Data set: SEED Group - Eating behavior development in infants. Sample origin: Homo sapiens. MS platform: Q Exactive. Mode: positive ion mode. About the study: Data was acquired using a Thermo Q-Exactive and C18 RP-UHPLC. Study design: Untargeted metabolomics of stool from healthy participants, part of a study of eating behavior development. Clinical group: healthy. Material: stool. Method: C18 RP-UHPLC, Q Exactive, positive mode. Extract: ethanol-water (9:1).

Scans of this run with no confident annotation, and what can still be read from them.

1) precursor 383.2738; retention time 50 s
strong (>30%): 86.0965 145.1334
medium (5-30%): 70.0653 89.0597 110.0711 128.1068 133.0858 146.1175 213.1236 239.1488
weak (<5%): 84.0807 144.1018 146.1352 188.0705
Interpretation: By mass alone: 146.1175 C7H16NO2+, 145.1334 C7H17N2O+, 110.0711 C5H8N3+, 89.0597 C4H9O2+, 86.0965 C5H12N+, 70.0653 C4H8N+. Often a marker: 86.0965 (leucine or isoleucine immonium); isomers are possible.

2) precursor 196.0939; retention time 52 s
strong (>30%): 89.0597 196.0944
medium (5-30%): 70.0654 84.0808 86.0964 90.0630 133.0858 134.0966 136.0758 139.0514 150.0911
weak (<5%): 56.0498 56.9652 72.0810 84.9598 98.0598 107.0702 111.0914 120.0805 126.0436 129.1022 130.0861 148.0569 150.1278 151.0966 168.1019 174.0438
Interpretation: Ion C8H15NNaO3+, likely [M+Na]+ of C8H15NO3; structure open. This ion alone may not settle the call. Estimated probability 0.75.
Fragment ions: 70.0654 C4H8N+; 84.0808 C5H10N+; 86.0964 C5H12N+; 89.0597 C4H9O2+; 107.0702 C4H11O3+; 130.0861 C6H12NO2+; 136.0758 C8H10NO+; 196.0944 C8H15NNaO3+ precursor

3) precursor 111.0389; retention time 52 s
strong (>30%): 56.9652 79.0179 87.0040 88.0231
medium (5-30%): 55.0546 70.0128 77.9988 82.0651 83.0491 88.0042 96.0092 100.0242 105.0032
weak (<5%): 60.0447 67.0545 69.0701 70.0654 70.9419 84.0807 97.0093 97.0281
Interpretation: Unknown.

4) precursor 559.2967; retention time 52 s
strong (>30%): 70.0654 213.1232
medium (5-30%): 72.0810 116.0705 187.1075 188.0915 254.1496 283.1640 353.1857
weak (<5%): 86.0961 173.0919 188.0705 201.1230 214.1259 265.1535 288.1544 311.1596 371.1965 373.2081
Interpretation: By mass alone: 116.0705 C5H10NO2+, 72.0810 C4H10N+, 70.0654 C4H8N+. Often a marker: 70.0654 (proline immonium); isomers are possible.

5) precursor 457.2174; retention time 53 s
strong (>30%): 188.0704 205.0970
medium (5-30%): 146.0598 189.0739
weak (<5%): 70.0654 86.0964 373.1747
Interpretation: Best ion formula, uncertain: C21H33N2O9+. This scan alone may not settle the call. Estimated probability 0.71.
Fragment ions: 86.0964 C5H12N+; 146.0598 C9H8NO+; 188.0704 C11H10NO2+; 205.0970 C11H13N2O2+

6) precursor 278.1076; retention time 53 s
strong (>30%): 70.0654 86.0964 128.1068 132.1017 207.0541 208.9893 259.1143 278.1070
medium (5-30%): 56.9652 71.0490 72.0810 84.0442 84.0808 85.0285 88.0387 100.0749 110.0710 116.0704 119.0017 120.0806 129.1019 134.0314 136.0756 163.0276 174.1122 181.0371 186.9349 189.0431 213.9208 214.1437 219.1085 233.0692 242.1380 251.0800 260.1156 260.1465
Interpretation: By mass alone: 110.0710 C5H8N3+, 86.0964 C5H12N+, 85.0285 C4H5O2+, 84.0808 C5H10N+, 72.0810 C4H10N+, 70.0654 C4H8N+. Often a marker: 86.0964 (leucine or isoleucine immonium), 84.0808 (lysine or pipecolate immonium), 70.0654 (proline immonium); isomers are possible.

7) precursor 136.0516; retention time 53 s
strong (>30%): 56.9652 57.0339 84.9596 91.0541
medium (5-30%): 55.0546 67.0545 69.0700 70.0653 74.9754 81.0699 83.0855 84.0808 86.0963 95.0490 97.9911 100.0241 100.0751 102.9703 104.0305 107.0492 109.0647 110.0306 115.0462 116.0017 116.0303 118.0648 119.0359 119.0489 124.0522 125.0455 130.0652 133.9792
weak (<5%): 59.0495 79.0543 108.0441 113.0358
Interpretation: By mass alone: 107.0492 C7H7O+, 91.0541 C7H7+, 84.0808 C5H10N+, 70.0653 C4H8N+, 69.0700 C5H9+, 67.0545 C5H7+, 57.0339 C3H5O+, 55.0546 C4H7+. Often a marker: 91.0541 (benzyl or tropylium); isomers are possible.

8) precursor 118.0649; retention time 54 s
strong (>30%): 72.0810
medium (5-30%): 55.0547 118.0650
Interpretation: Composition C8H8N+; not identified further. Possibly formed in the source. Some main peaks are unassigned, so the spectrum may be mixed.

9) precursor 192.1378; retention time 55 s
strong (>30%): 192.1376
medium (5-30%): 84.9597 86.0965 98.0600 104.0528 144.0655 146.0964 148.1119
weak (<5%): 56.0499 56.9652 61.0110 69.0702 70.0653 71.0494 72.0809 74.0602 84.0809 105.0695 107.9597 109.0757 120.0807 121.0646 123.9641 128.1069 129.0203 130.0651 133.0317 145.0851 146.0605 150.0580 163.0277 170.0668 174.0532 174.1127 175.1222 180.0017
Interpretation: Ion C12H18NO+, likely [M+H]+ of C12H17NO; structure open.

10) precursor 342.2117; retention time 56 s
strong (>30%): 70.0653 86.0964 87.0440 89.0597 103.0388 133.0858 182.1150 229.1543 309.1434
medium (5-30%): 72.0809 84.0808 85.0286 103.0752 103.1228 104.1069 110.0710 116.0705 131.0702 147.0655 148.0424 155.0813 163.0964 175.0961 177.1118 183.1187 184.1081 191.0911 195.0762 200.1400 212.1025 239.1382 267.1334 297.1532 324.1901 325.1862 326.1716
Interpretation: Best ion formula, uncertain: C14H32NO8+. Estimated probability 0.81.
Fragment ions: 85.0286 C4H5O2+; 87.0440 C4H7O2+; 89.0597 C4H9O2+; 103.0388 C4H7O3+; 103.0752 C5H11O2+; 131.0702 C6H11O3+; 147.0655 C6H11O4+; 163.0964 C7H15O4+; 175.0961 C8H15O4+; 177.1118 C8H17O4+; 297.1532 C12H25O8+; 325.1862 C14H29O8+

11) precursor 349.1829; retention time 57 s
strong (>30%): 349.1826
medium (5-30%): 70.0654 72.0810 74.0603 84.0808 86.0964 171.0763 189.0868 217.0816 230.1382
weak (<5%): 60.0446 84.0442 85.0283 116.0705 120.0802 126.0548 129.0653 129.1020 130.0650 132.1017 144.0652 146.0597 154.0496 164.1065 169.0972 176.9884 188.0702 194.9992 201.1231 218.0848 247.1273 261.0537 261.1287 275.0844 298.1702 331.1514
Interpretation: Candidate ion formulas, none certain: C12H25N6O6+ (89% of fragment height). By mass alone: 171.0763 C7H11N2O3+, 144.0652 C6H10NO3+, 130.0650 C9H8N+, 129.0653 C5H9N2O2+, 126.0548 C6H8NO2+, 120.0802 C8H10N+, 116.0705 C5H10NO2+, 86.0964 C5H12N+, 85.0283 C4H5O2+, 84.0808 C5H10N+, 84.0442 C4H6NO+, 74.0603 C3H8NO+, 72.0810 C4H10N+, 70.0654 C4H8N+, 60.0446 C2H6NO+. Often a marker: 86.0964 (leucine or isoleucine immonium), 84.0808 (lysine or pipecolate immonium), 84.0442 (glutamate or glutamine fragment); isomers are possible.

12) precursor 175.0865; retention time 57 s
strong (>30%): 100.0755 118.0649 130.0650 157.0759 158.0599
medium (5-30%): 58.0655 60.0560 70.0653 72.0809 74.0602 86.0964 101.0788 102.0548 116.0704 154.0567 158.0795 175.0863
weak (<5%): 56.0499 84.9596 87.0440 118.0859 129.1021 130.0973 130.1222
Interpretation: Composition C10H11N2O+; not identified further. Estimated probability 0.98.
Fragment ions: 70.0653 C4H8N+; 118.0649 C8H8N+; 130.0650 C9H8N+; 157.0759 C10H9N2+; 158.0599 C10H8NO+; 175.0863 C10H11N2O+ precursor

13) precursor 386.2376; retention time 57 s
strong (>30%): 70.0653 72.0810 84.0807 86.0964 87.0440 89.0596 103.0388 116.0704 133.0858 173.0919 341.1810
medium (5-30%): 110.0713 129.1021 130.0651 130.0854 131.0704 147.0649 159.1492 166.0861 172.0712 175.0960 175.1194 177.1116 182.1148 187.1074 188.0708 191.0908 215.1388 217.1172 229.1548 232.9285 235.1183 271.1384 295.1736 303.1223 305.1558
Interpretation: Composition C16H36NO9+; not identified further. This scan alone may not settle the call. Estimated probability 0.92.
Fragment ions: 87.0440 C4H7O2+; 89.0596 C4H9O2+; 103.0388 C4H7O3+; 131.0704 C6H11O3+; 147.0649 C6H11O4+; 166.0861 C9H12NO2+; 177.1116 C8H17O4+; 188.0708 C11H10NO2+; 191.0908 C8H15O5+; 271.1384 C10H23O8+; 295.1736 C13H27O7+; 341.1810 C14H29O9+

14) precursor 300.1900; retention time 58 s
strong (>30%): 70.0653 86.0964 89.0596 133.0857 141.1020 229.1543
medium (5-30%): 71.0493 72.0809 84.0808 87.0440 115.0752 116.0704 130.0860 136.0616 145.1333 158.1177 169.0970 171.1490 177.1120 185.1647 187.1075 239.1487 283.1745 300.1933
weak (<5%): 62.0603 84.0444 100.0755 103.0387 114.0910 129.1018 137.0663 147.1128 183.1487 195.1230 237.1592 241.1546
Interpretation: Tentatively Ala-Pro-Ile, CCC(C)C(NC(=O)C1CCCN1C(=O)C(C)N)C(=O)O or a related isomer (C14H25N3O4, [M+H]+). Estimated probability 0.51.
Possible structures for C14H25N3O4 [M+H]+ (probability): 12% Ala-Pro-Ile, CCC(C)C(NC(=O)C1CCCN1C(=O)C(C)N)C(=O)O; 4% Ala-Pro-Leu, CC(C)CC(NC(=O)C1CCCN1C(=O)C(C)N)C(=O)O; 84% other
Fragment ions: 62.0603 C2H8NO+; 70.0653 C4H8N+; 71.0493 C4H7O+; 72.0809 C4H10N+; 84.0444 C4H6NO+; 84.0808 C5H10N+; 86.0964 C5H12N+; 87.0440 C4H7O2+; 103.0387 C4H7O3+; 114.0910 C6H12NO+; 115.0752 C6H11O2+; 116.0704 C5H10NO2+; 130.0860 C6H12NO2+; 141.1020 C7H13N2O+; 145.1333 C7H17N2O+; 147.1128 C6H15N2O2+; 158.1177 C8H16NO2+; 169.0970 C8H13N2O2+; 171.1490 C9H19N2O+; 183.1487 C10H19N2O+; 185.1647 C10H21N2O+; 187.1075 C8H15N2O3+; 229.1543 C11H21N2O3+; 237.1592 C13H21N2O2+; 241.1546 C12H21N2O3+; 300.1933 C14H26N3O4+ precursor

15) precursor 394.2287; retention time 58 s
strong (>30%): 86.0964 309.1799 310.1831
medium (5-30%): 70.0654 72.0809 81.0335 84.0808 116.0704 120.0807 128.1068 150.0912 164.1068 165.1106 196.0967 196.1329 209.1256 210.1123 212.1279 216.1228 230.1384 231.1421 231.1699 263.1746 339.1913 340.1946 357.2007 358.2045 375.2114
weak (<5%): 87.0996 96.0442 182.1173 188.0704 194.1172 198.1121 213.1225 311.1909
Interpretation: By mass alone: 150.0912 C9H12NO+, 128.1068 C7H14NO+, 120.0807 C8H10N+, 116.0704 C5H10NO2+, 86.0964 C5H12N+, 84.0808 C5H10N+, 81.0335 C5H5O+, 72.0809 C4H10N+, 70.0654 C4H8N+. Often a marker: 120.0807 (phenylalanine immonium), 86.0964 (leucine or isoleucine immonium), 70.0654 (proline immonium); isomers are possible.

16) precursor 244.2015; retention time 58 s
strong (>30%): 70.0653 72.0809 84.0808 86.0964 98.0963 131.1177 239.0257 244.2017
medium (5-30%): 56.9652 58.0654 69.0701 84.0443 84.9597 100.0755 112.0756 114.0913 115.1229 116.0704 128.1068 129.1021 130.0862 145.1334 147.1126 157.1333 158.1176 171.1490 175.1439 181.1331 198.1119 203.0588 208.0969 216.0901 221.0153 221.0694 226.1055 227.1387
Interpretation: Ion C12H26N3O2+, likely [M+H]+ of C12H25N3O2; structure open. This scan alone may not settle the call. Estimated probability 0.73.
Fragment ions: 58.0654 C3H8N+; 69.0701 C5H9+; 70.0653 C4H8N+; 72.0809 C4H10N+; 84.0443 C4H6NO+; 84.0808 C5H10N+; 86.0964 C5H12N+; 98.0963 C6H12N+; 100.0755 C5H10NO+; 112.0756 C6H10NO+; 114.0913 C6H12NO+; 115.1229 C6H15N2+; 116.0704 C5H10NO2+; 128.1068 C7H14NO+; 129.1021 C6H13N2O+; 130.0862 C6H12NO2+; 131.1177 C6H15N2O+; 145.1334 C7H17N2O+; 147.1126 C6H15N2O2+; 157.1333 C8H17N2O+; 158.1176 C8H16NO2+; 171.1490 C9H19N2O+; 175.1439 C8H19N2O2+; 181.1331 C10H17N2O+; 244.2017 C12H26N3O2+ precursor
